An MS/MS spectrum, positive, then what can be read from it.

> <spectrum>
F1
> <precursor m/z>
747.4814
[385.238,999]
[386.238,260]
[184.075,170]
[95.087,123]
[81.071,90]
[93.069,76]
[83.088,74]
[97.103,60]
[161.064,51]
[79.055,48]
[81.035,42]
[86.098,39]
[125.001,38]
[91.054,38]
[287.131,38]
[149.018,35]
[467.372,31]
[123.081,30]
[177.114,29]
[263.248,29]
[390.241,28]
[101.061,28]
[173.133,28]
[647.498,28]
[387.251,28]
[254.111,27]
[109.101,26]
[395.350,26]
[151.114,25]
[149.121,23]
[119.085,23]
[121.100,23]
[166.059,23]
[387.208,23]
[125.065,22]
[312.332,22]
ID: Small ions: 95.087 C7H11+, 81.071 C6H9+. RT 4.6 min.

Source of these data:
Instrument: maXis
Run type: blank
Study: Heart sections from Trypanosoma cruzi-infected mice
